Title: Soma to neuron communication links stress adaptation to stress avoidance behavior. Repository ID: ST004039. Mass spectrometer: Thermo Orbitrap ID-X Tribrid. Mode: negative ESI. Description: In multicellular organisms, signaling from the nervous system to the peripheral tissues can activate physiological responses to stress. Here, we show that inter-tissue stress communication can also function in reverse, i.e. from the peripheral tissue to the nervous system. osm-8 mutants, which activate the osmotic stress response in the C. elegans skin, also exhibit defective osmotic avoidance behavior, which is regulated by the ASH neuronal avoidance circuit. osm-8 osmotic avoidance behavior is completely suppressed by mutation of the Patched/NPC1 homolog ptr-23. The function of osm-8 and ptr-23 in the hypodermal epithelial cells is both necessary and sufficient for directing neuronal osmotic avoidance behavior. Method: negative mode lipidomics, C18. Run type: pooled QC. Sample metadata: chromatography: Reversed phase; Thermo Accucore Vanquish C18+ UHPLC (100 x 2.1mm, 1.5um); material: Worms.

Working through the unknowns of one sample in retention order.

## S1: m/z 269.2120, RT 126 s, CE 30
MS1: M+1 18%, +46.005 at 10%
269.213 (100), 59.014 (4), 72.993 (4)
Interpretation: The ion is C16H29O3-. This scan alone may not settle the call. Confidence 0.94.
Fragment ions: m/z 59.014 C2H3O2-; m/z 72.993 C2HO3-; m/z 269.213 C16H29O3- precursor

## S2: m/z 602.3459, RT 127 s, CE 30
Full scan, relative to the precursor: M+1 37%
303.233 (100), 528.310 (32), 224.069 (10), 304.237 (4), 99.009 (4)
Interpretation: Probably LPC 20:4, C28H50NO7P, as [M+CH3COO]-. Confidence 0.81.
Fragment ions: m/z 99.009 C4H3O3-; m/z 224.069 C7H15NO5P-; m/z 303.233 C20H31O2-; m/z 528.310 C27H47NO7P- loss of C3H6O2

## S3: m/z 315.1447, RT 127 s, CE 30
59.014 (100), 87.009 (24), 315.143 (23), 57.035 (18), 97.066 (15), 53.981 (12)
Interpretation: Best ion formula, uncertain: C15H23O7-. Confidence 0.79. The spectrum may be mixed.
Fragment ions: m/z 57.035 C3H5O-; m/z 59.014 C2H3O2-; m/z 87.009 C3H3O3-; m/z 97.066 C6H9O-; m/z 315.143 C15H23O7- precursor

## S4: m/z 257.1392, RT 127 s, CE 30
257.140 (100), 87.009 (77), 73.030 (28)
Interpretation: The ion is C13H21O5-. This scan alone may not settle the call. Confidence 0.98. The spectrum may be mixed.
Fragment ions: m/z 73.030 C3H5O2-; m/z 87.009 C3H3O3-; m/z 257.140 C13H21O5- precursor

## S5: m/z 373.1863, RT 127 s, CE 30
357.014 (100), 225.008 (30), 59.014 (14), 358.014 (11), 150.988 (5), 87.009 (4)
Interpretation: The ion is C18H29O8-. This scan alone may not settle the call. Much of the strong signal is not assigned to this ion. The spectrum may be mixed.

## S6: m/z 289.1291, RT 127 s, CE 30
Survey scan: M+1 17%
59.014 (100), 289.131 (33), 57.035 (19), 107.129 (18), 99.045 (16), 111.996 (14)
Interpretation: The ion is C13H21O7-. This scan alone may not settle the call. Confidence 0.92.
Fragment ions: m/z 57.035 C3H5O-; m/z 59.014 C2H3O2-; m/z 99.045 C5H7O2-; m/z 289.131 C13H21O7- precursor

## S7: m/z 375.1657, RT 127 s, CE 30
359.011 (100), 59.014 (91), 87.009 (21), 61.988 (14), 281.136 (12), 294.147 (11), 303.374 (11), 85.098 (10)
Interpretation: Best ion formula, uncertain: C17H27O9-. This scan alone may not settle the call. The spectrum may be mixed.

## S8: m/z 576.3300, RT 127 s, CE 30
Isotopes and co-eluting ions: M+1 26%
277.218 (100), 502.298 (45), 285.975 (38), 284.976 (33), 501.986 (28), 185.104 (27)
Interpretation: Best ion formula, uncertain: C28H51NO9P-. This scan alone may not settle the call.

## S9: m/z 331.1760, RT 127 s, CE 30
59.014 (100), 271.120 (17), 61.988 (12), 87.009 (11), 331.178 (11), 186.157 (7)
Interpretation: The ion is C16H27O7-. This scan alone may not settle the call. Confidence 0.96. The spectrum may be mixed.
Fragment ions: m/z 59.014 C2H3O2-; m/z 87.009 C3H3O3-; m/z 331.178 C16H27O7- precursor

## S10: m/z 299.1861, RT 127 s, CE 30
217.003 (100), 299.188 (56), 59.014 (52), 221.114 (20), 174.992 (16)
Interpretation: Best ion formula, uncertain: C16H27O5-. This scan alone may not settle the call. The spectrum may be mixed.

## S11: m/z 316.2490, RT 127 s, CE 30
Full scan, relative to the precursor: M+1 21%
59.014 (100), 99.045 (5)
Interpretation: Ion C17H34NO4-, likely [M-H]- of C17H35NO4; structure open. This scan alone may not settle the call. Confidence 0.89.
Fragment ions: m/z 59.014 C2H3O2-; m/z 99.045 C5H7O2-

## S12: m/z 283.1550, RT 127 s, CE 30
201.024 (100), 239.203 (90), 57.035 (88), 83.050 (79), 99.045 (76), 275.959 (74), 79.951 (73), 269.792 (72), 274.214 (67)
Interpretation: The ion is C15H23O5-. This scan alone may not settle the call. The spectrum may be mixed.

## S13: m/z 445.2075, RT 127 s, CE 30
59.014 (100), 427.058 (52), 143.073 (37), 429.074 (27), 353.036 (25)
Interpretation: The ion is C21H33O10-. This ion alone may not settle the call. The spectrum may be mixed.

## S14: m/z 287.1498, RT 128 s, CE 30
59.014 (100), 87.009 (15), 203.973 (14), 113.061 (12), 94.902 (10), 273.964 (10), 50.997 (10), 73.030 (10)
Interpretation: The ion is C14H23O6-. This scan alone may not settle the call. Confidence 0.97. The spectrum may be mixed.
Fragment ions: m/z 59.014 C2H3O2-; m/z 73.030 C3H5O2-; m/z 87.009 C3H3O3-; m/z 113.061 C6H9O2-

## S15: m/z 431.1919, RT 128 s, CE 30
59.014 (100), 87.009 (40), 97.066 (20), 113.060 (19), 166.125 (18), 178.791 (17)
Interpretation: Best ion formula, uncertain: C20H31O10-. Confidence 0.83. The spectrum may be mixed.
Fragment ions: m/z 59.014 C2H3O2-; m/z 87.009 C3H3O3-; m/z 97.066 C6H9O-; m/z 113.060 C6H9O2-
